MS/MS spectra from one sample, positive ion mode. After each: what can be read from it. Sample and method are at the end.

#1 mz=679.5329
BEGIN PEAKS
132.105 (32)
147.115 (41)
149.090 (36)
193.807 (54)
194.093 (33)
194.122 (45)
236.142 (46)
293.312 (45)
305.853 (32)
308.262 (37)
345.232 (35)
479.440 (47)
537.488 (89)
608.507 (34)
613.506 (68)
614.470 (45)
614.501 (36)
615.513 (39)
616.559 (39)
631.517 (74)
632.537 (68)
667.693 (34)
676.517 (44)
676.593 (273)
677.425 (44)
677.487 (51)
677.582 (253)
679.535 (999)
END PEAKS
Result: Mass differences fit CH2O2 + H2O to 615.513. Low-mass fragments fit 149.090 C5H13N2O3+. Observed at 14.1 min.

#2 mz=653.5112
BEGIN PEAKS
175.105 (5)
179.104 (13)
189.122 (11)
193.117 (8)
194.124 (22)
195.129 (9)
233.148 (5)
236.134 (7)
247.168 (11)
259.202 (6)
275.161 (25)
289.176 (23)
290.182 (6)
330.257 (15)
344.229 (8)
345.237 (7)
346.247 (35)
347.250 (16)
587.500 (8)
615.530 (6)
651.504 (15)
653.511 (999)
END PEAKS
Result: Best ion formula, uncertain: C40H70NaO5+. This ion alone may not settle the call. (p = 0.59). Observed at 14.1 min.
Fragment ions: 189.122 C11H18NaO+; 193.117 C10H18NaO2+; 233.148 C13H22NaO2+; 247.168 C16H23O2+

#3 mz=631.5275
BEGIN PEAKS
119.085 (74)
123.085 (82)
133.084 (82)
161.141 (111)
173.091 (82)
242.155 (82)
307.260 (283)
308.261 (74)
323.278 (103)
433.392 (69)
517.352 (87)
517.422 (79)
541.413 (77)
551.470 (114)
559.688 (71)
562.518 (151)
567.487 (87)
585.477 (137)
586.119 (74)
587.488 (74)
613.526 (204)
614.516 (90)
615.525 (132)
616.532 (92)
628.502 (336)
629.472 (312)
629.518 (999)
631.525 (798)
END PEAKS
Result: Best ion formula, uncertain: C40H71O5+. A better scan would help confirm this. Observed at 14.1 min.

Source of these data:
Source: Mus musculus
Mass spectrometer: maXis
Preparation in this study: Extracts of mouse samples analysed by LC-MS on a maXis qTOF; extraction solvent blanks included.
Genotype: wild type
Model: MUP-uPA
Study: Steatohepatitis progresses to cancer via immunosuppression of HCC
Tags: HCC, NAFLD, NASH
